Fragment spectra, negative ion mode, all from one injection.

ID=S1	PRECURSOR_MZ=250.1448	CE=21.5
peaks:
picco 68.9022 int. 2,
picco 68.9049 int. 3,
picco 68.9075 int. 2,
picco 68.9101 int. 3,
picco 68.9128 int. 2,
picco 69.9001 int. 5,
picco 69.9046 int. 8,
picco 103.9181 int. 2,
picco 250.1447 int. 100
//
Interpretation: Likely inorganic or metal-containing ion. A better scan would help confirm this. Elutes at 2.2 min.

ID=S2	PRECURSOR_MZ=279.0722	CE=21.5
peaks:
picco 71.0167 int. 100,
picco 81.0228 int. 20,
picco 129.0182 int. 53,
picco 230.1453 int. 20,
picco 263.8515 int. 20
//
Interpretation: The ion is C10H15O9-. A better scan would help confirm this. Much of the strong signal is not assigned to this ion. Elutes at 2.2 min.

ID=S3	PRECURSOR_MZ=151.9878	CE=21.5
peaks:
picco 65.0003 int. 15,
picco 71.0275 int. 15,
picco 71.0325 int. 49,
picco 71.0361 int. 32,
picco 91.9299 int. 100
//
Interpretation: Likely inorganic or metal-containing ion. A better scan would help confirm this. Elutes at 2.2 min.

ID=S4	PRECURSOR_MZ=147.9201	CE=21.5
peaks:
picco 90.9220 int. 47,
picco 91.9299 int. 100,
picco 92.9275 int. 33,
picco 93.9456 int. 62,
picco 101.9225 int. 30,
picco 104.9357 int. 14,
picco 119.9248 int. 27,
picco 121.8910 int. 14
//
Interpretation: Likely inorganic or metal-containing ion. Elutes at 2.2 min.

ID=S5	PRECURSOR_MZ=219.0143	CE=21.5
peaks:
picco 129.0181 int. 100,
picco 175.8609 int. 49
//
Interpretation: Likely inorganic or metal-containing ion. A better scan would help confirm this. Elutes at 2.2 min.

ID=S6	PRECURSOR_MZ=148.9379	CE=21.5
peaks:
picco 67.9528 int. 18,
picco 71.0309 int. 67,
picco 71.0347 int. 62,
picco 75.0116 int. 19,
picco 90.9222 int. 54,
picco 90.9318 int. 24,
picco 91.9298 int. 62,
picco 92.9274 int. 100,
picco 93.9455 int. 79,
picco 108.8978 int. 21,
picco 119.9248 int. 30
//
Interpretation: Likely inorganic or metal-containing ion. The spectrum may be mixed. Elutes at 2.2 min.

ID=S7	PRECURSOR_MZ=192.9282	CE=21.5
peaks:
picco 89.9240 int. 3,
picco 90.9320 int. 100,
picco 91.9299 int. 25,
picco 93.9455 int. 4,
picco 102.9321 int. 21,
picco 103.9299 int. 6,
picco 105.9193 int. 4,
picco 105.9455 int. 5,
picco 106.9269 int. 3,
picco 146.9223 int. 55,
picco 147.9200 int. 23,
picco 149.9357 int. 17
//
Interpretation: Likely inorganic or metal-containing ion. Elutes at 2.3 min.

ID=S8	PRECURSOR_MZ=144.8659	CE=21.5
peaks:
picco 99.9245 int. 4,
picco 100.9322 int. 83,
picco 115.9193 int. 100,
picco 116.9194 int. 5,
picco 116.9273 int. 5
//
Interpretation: Likely inorganic or metal-containing ion. The spectrum may be mixed. Elutes at 2.3 min.

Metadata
Source: Solanum lycopersicum
MS platform: Thermo Q Exactive Plus Orbitrap
Material: roots
Strain: Moneymaker
Extract: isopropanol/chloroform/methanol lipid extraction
Treatment: control (no waterlogging)
Method: C30 reversed phase, negative mode
Project: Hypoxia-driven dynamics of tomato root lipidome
